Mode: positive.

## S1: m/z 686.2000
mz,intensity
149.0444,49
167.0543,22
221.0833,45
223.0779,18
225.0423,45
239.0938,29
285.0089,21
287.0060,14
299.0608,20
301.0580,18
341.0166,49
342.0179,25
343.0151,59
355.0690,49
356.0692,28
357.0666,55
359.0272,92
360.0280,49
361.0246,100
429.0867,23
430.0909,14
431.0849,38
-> Reads as siloxane background ion. (p = 0.95). Eluted at 1966 s.

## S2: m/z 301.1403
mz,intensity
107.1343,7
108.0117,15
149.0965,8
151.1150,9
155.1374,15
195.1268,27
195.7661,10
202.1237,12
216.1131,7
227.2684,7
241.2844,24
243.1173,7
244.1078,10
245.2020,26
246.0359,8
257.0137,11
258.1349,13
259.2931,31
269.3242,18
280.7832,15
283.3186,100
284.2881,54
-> Composition C16H22NaO4+; not identified further. This ion alone may not settle the call. Eluted at 1970 s.

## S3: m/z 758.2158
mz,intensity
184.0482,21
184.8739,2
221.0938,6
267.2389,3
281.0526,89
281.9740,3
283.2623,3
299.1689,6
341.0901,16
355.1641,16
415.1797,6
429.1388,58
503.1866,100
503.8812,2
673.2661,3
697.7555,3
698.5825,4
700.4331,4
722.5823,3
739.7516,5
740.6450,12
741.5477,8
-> Reads as siloxane background ion. A better scan would help confirm this. (p = 0.93). Eluted at 2020 s.

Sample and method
Organism: Homo sapiens
Mass spectrometer: LTQ Orbitrap Velos
Study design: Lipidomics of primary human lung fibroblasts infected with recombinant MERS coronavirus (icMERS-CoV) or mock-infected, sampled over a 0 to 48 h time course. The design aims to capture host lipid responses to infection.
Time: 36 h
Method: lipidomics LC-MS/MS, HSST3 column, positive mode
Treatment: icMERS-CoV infection
Material: primary lung fibroblasts
Title: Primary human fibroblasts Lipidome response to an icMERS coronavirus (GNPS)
